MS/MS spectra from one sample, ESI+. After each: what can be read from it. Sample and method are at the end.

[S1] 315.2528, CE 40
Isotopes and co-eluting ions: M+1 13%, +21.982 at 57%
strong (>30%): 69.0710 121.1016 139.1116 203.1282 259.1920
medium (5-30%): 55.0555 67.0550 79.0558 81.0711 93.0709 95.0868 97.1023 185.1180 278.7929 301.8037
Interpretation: [M+H]+ of C18H34O4; best candidate, uncertain: Dibutyl sebacate, CCCCOC(=O)CCCCCCCCC(=O)OCCCC. Likely class: Fatty Acyls. Retention 79 s.
Structure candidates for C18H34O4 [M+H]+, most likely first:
- Dibutyl sebacate, CCCCOC(=O)CCCCCCCCC(=O)OCCCC, p=0.69
- 1-O-butyl 10-O-(2-methylpropyl) decanedioate, CCCCOC(=O)CCCCCCCCC(=O)OCC(C)C, p=0.04
- not listed, p=0.27
Assigned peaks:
- 259.1920 C14H27O4+ loss of C4H8
- 203.1282 C10H19O4+
- 185.1180 C10H17O3+
- 139.1116 C9H15O+
- 121.1016 C9H13+
- 97.1023 C7H13+
- 95.0868 C7H11+
- 93.0709 C7H9+
- 81.0711 C6H9+
- 69.0710 C5H9+
- 67.0550 C5H7+
- 55.0555 C4H7+

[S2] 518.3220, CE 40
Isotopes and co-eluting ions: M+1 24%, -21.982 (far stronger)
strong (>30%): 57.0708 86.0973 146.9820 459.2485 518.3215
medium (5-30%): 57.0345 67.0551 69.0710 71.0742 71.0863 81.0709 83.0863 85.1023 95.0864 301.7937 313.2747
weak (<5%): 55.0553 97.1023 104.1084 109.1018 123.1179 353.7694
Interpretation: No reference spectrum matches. No confident formula. Fragments with one fitting formula: 95.0864 C7H11+, 86.0973 C5H12N+, 85.1023 C6H13+, 83.0863 C6H11+, 81.0709 C6H9+, 71.0863 C5H11+, 67.0551 C5H7+. Often a marker: 86.0973 (leucine or isoleucine immonium); isomers are possible. Retention 81 s.

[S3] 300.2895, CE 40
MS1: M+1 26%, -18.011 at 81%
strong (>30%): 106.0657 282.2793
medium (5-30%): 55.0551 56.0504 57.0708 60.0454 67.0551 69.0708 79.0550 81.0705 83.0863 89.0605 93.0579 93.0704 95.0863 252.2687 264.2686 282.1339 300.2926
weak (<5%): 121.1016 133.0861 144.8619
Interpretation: C18H38NO2+; most likely C18H37NO2 as [M+H]+. No structure assigned. Retention 75 s.

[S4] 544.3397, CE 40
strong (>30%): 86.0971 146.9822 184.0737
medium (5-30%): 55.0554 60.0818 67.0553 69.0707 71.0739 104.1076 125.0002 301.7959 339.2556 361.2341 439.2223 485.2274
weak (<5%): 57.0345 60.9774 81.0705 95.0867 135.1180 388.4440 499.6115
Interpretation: A weak lead: LPC 20:4, C28H50NO7P, [M+H]+. The spectrum may be mixed. Retention 71 s.
Assigned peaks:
- 339.2556 C20H35O4+
- 184.0737 C5H15NO4P+
- 125.0002 C2H6O4P+
- 104.1076 C5H14NO+
- 95.0867 C7H11+
- 86.0971 C5H12N+
- 81.0705 C6H9+
- 69.0707 C5H9+
- 67.0553 C5H7+
- 60.0818 C3H10N+
- 57.0345 C3H5O+
- 55.0554 C4H7+

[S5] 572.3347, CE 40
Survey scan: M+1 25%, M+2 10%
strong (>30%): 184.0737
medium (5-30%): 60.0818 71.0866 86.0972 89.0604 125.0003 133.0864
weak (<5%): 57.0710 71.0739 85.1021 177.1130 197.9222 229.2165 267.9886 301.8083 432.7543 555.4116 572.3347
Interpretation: Ion formula probably C29H51NO8P+. Retention 80 s.
Assigned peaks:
- 572.3347 C29H51NO8P+ precursor
- 184.0737 C5H15NO4P+
- 125.0003 C2H6O4P+
- 86.0972 C5H12N+
- 71.0866 C5H11+
- 60.0818 C3H10N+
- 57.0710 C4H9+

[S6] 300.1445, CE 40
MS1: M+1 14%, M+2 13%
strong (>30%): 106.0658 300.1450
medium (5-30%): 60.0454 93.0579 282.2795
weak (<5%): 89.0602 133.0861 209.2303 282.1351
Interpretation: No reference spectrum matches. Ranked ion formulas (unconfirmed): C14H22NO6+, score 0.90. Top candidate: [M+H]+ of C14H21NO6. Under C14H22NO6+: fragments: 282.1351 C14H20NO5+, 133.0861 C6H13O3+, 106.0658 C7H8N+, 89.0602 C4H9O2+, 60.0454 C2H6NO+. Retention 67 s.

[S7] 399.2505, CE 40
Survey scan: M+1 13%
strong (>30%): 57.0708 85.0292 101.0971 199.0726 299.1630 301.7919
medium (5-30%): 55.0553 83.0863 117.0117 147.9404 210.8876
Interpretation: [M+H]+ of C18H39O7P: Tri(butoxyethyl)phosphate, CCCCOCCOP(=O)(OCCOCCCC)OCCOCCCC. Likely class: Organic phosphoric acids and derivatives. Retention 78 s.
Structure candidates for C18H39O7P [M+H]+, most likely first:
- Tri(butoxyethyl)phosphate, CCCCOCCOP(=O)(OCCOCCCC)OCCOCCCC, p=0.92
- not listed, p=0.08
Assigned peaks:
- 299.1630 C12H28O6P+ (*OP(=O)(OCCOCCCC)OCCOCCCC)
- 101.0971 C6H13O+ (*CCOCCCC)
- 85.0292 C4H5O2+
- 83.0863 C6H11+
- 57.0708 C4H9+ (*CCCC)
- 55.0553 C4H7+

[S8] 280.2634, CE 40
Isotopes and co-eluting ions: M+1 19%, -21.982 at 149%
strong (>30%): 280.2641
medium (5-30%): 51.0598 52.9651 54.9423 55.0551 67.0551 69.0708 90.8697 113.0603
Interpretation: Ion formula probably C18H34NO+. May be an in-source fragment. Retention 67 s.

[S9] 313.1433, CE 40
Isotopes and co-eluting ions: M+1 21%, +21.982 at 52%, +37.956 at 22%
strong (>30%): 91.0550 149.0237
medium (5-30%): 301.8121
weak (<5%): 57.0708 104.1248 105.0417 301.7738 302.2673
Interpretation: [M+H]+ of C19H20O4; probably Benzyl butyl phthalate, CCCCOC(=O)c1ccccc1C(=O)OCc1ccccc1 or a near isomer. Likely class: Benzene and substituted derivatives. Retention 73 s.
Structure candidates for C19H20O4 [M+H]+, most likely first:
- Benzyl butyl phthalate, CCCCOC(=O)c1ccccc1C(=O)OCc1ccccc1, p=0.80
- not listed, p=0.20
Assigned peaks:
- 149.0237 C8H5O3+
- 91.0550 C7H7+

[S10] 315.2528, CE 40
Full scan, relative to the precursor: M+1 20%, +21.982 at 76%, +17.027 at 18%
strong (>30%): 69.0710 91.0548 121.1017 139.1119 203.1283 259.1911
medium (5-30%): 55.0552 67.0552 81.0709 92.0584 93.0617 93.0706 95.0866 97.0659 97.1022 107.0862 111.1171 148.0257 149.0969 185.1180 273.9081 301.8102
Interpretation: [M+H]+ of C18H34O4; best candidate, uncertain: Dibutyl sebacate, CCCCOC(=O)CCCCCCCCC(=O)OCCCC. Likely class: Fatty Acyls. Retention 70 s.
Structure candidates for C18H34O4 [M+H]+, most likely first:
- Dibutyl sebacate, CCCCOC(=O)CCCCCCCCC(=O)OCCCC, p=0.66
- 1-O-butyl 10-O-(2-methylpropyl) decanedioate, CCCCOC(=O)CCCCCCCCC(=O)OCC(C)C, p=0.04
- not listed, p=0.30
Assigned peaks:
- 259.1911 C14H27O4+ loss of C4H8
- 203.1283 C10H19O4+
- 185.1180 C10H17O3+
- 149.0969 C10H13O+
- 139.1119 C9H15O+
- 121.1017 C9H13+
- 111.1171 C8H15+
- 107.0862 C8H11+
- 97.1022 C7H13+
- 97.0659 C6H9O+
- 95.0866 C7H11+
- 93.0706 C7H9+
- 91.0548 C7H7+
- 81.0709 C6H9+
- 69.0710 C5H9+
- 67.0552 C5H7+
- 55.0552 C4H7+

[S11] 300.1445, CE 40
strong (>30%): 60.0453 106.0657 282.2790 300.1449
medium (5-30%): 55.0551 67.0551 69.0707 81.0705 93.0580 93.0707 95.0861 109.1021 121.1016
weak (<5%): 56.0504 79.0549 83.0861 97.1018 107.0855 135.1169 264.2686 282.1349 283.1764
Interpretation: Ion formula probably C14H22NO6+. The call may need more than this one scan. The spectrum may be mixed. Retention 72 s.
Assigned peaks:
- 300.1449 C14H22NO6+ precursor
- 282.1349 C14H20NO5+ loss of H2O
- 135.1169 C10H15+
- 121.1016 C9H13+
- 109.1021 C8H13+
- 107.0855 C8H11+
- 106.0657 C7H8N+
- 97.1018 C7H13+
- 95.0861 C7H11+
- 93.0707 C7H9+
- 93.0580 C6H7N+•
- 83.0861 C6H11+
- 81.0705 C6H9+
- 79.0549 C6H7+
- 69.0707 C5H9+
- 67.0551 C5H7+
- 60.0453 C2H6NO+
- 56.0504 C3H6N+
- 55.0551 C4H7+

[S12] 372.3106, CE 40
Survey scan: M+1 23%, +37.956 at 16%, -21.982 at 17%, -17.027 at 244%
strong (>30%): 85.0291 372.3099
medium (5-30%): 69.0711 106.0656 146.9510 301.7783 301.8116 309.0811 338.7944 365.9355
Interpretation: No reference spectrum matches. Ranked ion formulas (unconfirmed): C21H42NO4+, score 0.63. Under C21H42NO4+: assigned ions: 106.0656 C7H8N+, 85.0291 C4H5O2+, 69.0711 C5H9+. Retention 68 s.

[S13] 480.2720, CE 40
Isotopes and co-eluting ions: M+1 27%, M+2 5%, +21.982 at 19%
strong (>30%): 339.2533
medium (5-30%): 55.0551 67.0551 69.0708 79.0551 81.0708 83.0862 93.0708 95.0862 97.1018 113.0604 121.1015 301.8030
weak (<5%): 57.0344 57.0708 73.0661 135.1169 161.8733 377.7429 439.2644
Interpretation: Composition C22H43NO8P+; not identified further. Retention 70 s.

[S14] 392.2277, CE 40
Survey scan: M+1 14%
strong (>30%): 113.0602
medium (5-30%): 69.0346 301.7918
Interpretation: Tentatively C=C(C)C(=O)OCCOCCOCCOCCOCCOC(=O)C(=C)C or a related isomer (C18H30O8, [M+NH4]+). Retention 71 s.
Structure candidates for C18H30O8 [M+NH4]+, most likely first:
- C=C(C)C(=O)OCCOCCOCCOCCOCCOC(=O)C(=C)C, p=0.37
- not listed, p=0.63
Assigned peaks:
- 113.0602 C6H9O2+
- 69.0346 C4H5O+

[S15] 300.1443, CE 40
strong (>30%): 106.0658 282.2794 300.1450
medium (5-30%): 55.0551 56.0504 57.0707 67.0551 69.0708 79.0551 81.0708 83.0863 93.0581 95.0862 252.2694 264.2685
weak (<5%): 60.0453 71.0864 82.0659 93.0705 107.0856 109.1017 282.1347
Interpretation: Ion formula probably C14H22NO6+. The call may need more than this one scan. The spectrum may be mixed. Retention 79 s.

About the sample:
Source: Homo sapiens
Acquired on: Thermo Q Exactive HF hybrid Orbitrap
Study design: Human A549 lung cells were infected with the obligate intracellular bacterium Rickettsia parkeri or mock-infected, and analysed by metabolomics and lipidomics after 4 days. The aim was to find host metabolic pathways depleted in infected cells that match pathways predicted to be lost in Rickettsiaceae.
Sample: strain: A549; time: 4 days; material: A549 cells; treatment: mock infection (DMEM only)
Dataset: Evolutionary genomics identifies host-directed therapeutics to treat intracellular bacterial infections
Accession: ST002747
